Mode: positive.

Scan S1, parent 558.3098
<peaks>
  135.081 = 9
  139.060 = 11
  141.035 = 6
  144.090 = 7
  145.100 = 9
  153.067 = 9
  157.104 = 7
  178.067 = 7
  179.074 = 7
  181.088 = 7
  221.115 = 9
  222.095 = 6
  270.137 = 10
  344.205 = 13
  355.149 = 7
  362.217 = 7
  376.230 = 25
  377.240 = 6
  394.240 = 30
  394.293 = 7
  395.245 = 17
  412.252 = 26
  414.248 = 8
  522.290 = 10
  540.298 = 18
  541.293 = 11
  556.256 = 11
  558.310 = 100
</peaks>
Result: Mass differences fit H2O to 540.298, 2 H2O to 522.290, C6H10O4 to 412.252. Small ions: 135.081 C9H11O+. Candidate ion formulas, none certain: C28H48NO8S+, score 0.44. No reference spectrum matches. Observed at 2.8 min.

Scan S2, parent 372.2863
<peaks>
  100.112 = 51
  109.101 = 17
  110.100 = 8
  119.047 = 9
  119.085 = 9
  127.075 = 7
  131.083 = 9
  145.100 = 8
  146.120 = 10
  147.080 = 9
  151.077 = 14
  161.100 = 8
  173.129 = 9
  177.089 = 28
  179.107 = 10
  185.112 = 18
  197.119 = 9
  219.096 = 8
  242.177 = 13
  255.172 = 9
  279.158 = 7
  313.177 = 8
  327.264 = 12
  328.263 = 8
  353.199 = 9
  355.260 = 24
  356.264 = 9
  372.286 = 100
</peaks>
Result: Mass differences fit NH3 to 355.260, CH3NO to 327.264. Candidate ion formulas, none certain: C19H38N3O4+, score 0.86. If right, neutral C19H37N3O4, [M+H]+. If C19H38N3O4+: assigned ions: 355.260 C19H35N2O4+, 327.264 C18H35N2O3+, 255.172 C13H23N2O3+, 179.107 C11H15O2+, 173.129 C8H17N2O2+, 147.080 C10H11O+, 145.100 C11H13+, 127.075 C7H11O2+, 119.085 C9H11+, 109.101 C8H13+, 100.112 C6H14N+. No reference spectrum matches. Observed at 2.8 min.

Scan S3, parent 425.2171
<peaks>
  107.085 = 16 [C8H11+]
  109.101 = 100 [C8H13+]
  110.105 = 7
  111.082 = 8
  133.100 = 12 [C10H13+]
  135.080 = 23 [C9H11O+]
  137.095 = 10
  149.098 = 8
  159.081 = 12 [C11H11O+]
  161.060 = 7 [C10H9O2+]
  163.074 = 10 [C10H11O2+]
  167.070 = 7 [C9H11O3+]
  171.104 = 10
  173.059 = 8 [C11H9O2+]
  179.105 = 19
  191.072 = 8
  197.115 = 20
  209.082 = 8
  219.064 = 12 [C12H11O4+]
  233.081 = 9 [C13H13O4+]
  255.089 = 10
  361.204 = 7
  371.181 = 21
  389.195 = 27 [C22H29O6+ (loss of 2 H2O)]
  390.201 = 8
  407.205 = 35 [C22H31O7+ (loss of H2O)]
  408.216 = 16 [C22H32O7+•]
  425.217 = 57 [precursor]
</peaks>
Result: Likely formula C22H32O8 ([M+H]+, ion C22H33O8+). Confidence 0.71. Observed at 2.8 min.

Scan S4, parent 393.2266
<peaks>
  107.085 = 4 [C8H11+]
  109.101 = 21 [C8H13+]
  131.086 = 6 [C10H11+]
  133.101 = 8 [C10H13+]
  135.082 = 5
  135.117 = 10 [C10H15+]
  141.055 = 4 [C7H9O3+]
  147.080 = 7 [C10H11O+]
  149.094 = 5
  151.072 = 7
  153.092 = 5
  159.080 = 5 [C11H11O+]
  161.095 = 11 [C11H13O+]
  163.078 = 4
  168.084 = 5
  179.107 = 32 [C11H15O2+]
  180.107 = 8
  197.118 = 100 [C11H17O3+]
  198.122 = 19
  225.075 = 6 [C11H13O5+]
  308.199 = 11 [C18H28O4+•]
  331.194 = 6
  333.166 = 6
  376.223 = 5
  377.195 = 5 [C21H29O6+ (loss of CH4)]
  391.172 = 4
  391.213 = 4
  393.226 = 11 [precursor]
</peaks>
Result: Best ion formula, uncertain: C22H33O6+. Confidence 0.57. Observed at 2.8 min.

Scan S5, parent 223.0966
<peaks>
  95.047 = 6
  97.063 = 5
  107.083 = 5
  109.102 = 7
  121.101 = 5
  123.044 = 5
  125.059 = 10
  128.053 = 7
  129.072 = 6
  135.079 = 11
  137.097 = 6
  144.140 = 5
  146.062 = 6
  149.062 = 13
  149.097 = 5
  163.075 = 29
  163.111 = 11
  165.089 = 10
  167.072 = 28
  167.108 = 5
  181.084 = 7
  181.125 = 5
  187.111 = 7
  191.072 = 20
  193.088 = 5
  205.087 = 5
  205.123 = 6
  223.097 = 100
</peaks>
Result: The ion is C12H15O4+. A better scan would help confirm this. Observed at 2.9 min.

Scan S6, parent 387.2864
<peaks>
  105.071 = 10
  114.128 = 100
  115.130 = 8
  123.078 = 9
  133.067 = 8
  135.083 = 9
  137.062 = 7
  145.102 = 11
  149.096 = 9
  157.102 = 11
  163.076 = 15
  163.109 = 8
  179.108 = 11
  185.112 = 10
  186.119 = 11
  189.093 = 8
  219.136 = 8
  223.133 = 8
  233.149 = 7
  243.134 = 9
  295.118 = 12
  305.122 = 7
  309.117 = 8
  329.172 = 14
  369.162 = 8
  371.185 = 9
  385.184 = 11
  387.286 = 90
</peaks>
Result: Small ions: 157.102 C12H13+, 149.096 C10H13O+, 145.102 C11H13+, 114.128 C7H16N+. Formula: undetermined. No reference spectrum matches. Observed at 2.9 min.

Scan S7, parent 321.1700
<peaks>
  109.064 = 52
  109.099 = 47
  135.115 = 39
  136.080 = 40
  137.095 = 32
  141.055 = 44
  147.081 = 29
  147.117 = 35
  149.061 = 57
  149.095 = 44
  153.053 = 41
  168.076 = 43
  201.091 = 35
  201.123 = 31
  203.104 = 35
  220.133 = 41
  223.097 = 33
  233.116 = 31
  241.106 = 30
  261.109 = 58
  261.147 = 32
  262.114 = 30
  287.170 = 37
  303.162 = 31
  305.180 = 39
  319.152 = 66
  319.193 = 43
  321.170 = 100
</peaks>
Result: Best ion formula, uncertain: C18H25O5+. A better scan would help confirm this. Observed at 2.9 min.

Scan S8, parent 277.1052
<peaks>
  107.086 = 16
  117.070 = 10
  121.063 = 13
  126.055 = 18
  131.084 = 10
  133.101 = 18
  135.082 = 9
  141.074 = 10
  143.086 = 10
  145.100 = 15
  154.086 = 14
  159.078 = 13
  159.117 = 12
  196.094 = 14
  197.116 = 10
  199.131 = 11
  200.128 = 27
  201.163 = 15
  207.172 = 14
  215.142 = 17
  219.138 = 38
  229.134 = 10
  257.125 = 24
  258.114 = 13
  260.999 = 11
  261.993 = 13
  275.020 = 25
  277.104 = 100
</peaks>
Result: Small ions: 133.101 C10H13+, 117.070 C9H9+, 107.086 C8H11+. Formula: undetermined. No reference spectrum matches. Observed at 2.9 min.

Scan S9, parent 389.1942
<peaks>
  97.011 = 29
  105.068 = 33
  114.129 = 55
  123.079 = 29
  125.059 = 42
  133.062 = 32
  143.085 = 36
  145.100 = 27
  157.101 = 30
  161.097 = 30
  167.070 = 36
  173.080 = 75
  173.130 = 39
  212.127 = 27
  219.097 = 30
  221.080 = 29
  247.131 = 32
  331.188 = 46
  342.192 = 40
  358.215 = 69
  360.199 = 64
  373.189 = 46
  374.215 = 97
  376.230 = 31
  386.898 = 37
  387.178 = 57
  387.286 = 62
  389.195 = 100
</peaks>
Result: Best ion formula, uncertain: C20H30NaO6+. Observed at 2.9 min.

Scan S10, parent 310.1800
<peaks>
  95.048 = 5
  105.070 = 5 [C8H9+]
  107.087 = 6
  109.102 = 4 [C8H13+]
  119.047 = 4
  119.082 = 4
  133.100 = 4 [C10H13+]
  143.085 = 4
  147.113 = 4
  149.060 = 4
  163.078 = 4
  171.062 = 4
  177.090 = 5 [C11H13O2+]
  193.117 = 4
  196.112 = 15 [C14H14N+]
  201.161 = 7
  208.108 = 4
  213.129 = 7
  217.118 = 4
  219.136 = 4
  248.145 = 7
  249.148 = 9
  250.158 = 100 [C18H20N+ (loss of C2H4O2)]
  251.163 = 21
  276.167 = 4
  308.116 = 5
  308.188 = 4
  310.180 = 95 [precursor]
</peaks>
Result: Best ion formula, uncertain: C20H24NO2+. Confidence 0.86. Observed at 2.9 min.

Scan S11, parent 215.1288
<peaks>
  95.082 = 8
  105.070 = 7 [C8H9+]
  107.086 = 11 [C8H11+]
  109.101 = 100 [C8H13+]
  110.106 = 13
  127.113 = 24
  128.062 = 6
  128.116 = 5
  129.071 = 7 [C10H9+ (loss of CH10O4)]
  131.087 = 10
  137.095 = 68 [C9H13O+ (loss of C2H6O3)]
  138.098 = 12
  146.003 = 10
  152.063 = 10
  155.106 = 49 [C9H15O2+ (loss of C2H4O2)]
  156.110 = 9
  159.114 = 10
  172.120 = 8
  185.134 = 5
  197.117 = 34 [C11H17O3+ (loss of H2O)]
  213.105 = 9
  215.126 = 9 [precursor]
</peaks>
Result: Likely formula C11H18O4 ([M+H]+, ion C11H19O4+). Confidence 0.76. Observed at 2.9 min.

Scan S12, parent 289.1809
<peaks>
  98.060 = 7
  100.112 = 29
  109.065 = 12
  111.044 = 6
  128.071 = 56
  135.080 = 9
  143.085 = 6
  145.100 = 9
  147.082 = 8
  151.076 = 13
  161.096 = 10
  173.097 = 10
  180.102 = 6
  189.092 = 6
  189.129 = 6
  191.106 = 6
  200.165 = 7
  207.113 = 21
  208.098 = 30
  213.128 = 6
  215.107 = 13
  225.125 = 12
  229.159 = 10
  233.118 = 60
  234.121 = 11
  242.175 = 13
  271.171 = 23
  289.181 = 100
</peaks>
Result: Best ion formula, uncertain: C18H25O3+. Observed at 3.0 min.

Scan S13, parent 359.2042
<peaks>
  107.051 = 9
  109.101 = 6 [C8H13+]
  119.085 = 7 [C9H11+]
  137.095 = 8 [C9H13O+]
  147.115 = 8
  148.063 = 5
  149.062 = 8
  159.116 = 7
  168.094 = 7
  177.089 = 100 [C7H9N6+]
  178.089 = 21
  179.080 = 5
  181.090 = 7
  207.100 = 78
  208.100 = 15
  215.146 = 7
  241.121 = 7 [C12H13N6+]
  251.144 = 5
  253.141 = 9 [C10H17N6O2+]
  283.151 = 34 [C11H19N6O3+ (loss of C3H8O2)]
  283.201 = 8
  301.179 = 6
  344.187 = 7
  357.132 = 5
  357.168 = 5
  357.215 = 6
  357.262 = 5
  359.201 = 9 [precursor]
</peaks>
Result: The ion is C14H27N6O5+. Class: Organonitrogen compounds. Confidence 0.97. Observed at 3.1 min.
Possible structures for C14H28N6O6 [M+H-H2O]+ (probability): COCN(CO)c1nc(N(COC)COC)nc(N(COC)COC)n1 (0.30); not listed (0.70)

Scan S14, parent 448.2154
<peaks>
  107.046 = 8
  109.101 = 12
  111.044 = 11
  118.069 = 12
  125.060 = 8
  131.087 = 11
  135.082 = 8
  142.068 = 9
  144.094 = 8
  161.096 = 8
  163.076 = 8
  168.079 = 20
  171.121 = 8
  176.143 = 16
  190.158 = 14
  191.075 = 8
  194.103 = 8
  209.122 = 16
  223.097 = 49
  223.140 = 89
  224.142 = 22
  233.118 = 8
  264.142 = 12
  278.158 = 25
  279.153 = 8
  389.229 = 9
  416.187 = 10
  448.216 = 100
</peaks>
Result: Mass differences fit CH4O to 416.187. Small ions: 109.101 C8H13+. Candidate ion formulas, none certain: C24H34NO5S+, score 0.48. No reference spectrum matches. Observed at 3.1 min.

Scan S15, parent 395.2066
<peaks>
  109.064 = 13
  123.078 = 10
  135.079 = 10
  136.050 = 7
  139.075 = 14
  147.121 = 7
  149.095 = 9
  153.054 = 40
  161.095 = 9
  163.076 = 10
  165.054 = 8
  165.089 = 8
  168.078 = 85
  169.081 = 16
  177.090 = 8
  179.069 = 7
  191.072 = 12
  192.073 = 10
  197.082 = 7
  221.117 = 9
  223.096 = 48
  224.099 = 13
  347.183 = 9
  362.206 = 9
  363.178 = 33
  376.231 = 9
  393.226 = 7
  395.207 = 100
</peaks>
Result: Mass differences fit CH4O to 363.178. Formula: undetermined. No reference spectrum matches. Observed at 3.1 min.

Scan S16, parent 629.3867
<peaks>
  100.112 = 18 [C6H14N+]
  114.126 = 7
  137.095 = 3
  154.084 = 4 [C6H13NNaO2+]
  173.094 = 3 [C10H14NaO+]
  179.109 = 3
  203.140 = 3
  263.181 = 3 [C20H23+]
  301.160 = 3
  313.212 = 3
  325.217 = 3 [C22H29O2+]
  332.177 = 4
  347.198 = 4
  349.201 = 3
  384.183 = 3
  388.212 = 4 [C22H30NO5+]
  392.212 = 3
  398.202 = 6
  426.295 = 6
  442.230 = 14 [C22H33N3NaO5+]
  443.232 = 6
  488.269 = 5
  502.289 = 44
  503.290 = 16
  553.237 = 3
  626.366 = 5
  627.368 = 11
  629.387 = 100 [precursor]
</peaks>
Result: Likely formula C32H54N4O7 ([M+Na]+, ion C32H54N4NaO7+). Another ion of the same compound would help confirm this. Confidence 0.71. Observed at 3.1 min.

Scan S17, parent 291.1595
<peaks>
  91.052 = 6
  105.069 = 9 [C8H9+]
  109.066 = 5
  111.082 = 6
  123.081 = 9
  133.064 = 5 [C9H9O+]
  135.080 = 11 [C9H11O+]
  137.057 = 5
  139.038 = 5 [C7H7O3+]
  143.087 = 9
  145.100 = 8 [C11H13+]
  147.117 = 8 [C11H15+]
  149.098 = 8
  151.076 = 7 [C9H11O2+]
  153.055 = 14 [C8H9O3+]
  159.118 = 7 [C12H15+]
  167.070 = 6 [C9H11O3+]
  168.078 = 11 [C9H12O3+•]
  171.114 = 6
  173.097 = 7 [C12H13O+]
  175.112 = 7 [C12H15O+]
  231.137 = 7 [C15H19O2+ (loss of C2H4O2)]
  247.168 = 6 [C16H23O2+ (loss of CO2)]
  249.147 = 6 [C15H21O3+ (loss of C2H2O)]
  273.184 = 8
  289.140 = 17
  289.178 = 19
  291.160 = 100 [precursor]
</peaks>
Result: Best ion formula, uncertain: C17H23O4+. Confidence 0.85. Observed at 3.2 min.

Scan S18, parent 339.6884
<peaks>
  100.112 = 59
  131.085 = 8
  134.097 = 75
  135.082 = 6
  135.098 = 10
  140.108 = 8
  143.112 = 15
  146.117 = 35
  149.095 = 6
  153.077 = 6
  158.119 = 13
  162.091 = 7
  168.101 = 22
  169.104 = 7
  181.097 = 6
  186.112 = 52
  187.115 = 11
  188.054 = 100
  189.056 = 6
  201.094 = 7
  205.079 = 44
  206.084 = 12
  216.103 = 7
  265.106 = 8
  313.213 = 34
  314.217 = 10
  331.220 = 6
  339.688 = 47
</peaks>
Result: Small ions: 134.097 C9H12N+, 131.085 C10H11+, 100.112 C6H14N+. Formula: undetermined. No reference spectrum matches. Observed at 3.2 min.

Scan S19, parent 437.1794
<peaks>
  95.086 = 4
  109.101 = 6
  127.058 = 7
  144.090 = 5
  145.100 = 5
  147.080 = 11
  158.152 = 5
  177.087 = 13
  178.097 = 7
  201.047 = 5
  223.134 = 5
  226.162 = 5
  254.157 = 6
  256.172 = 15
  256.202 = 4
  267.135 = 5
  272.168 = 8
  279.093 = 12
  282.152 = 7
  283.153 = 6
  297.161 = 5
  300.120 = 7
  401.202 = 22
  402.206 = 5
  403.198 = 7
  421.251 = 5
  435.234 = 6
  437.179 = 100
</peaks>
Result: Mass differences fit HCl to 401.202. Small ions: 109.101 C8H13+, 95.086 C7H11+. Formula: undetermined. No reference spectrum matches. Observed at 3.3 min.

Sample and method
Organism or sample type: Cyanobacteria
Mass spectrometer: maXis
Dataset: Cyanobacteria Plate 32 33 34
Accession: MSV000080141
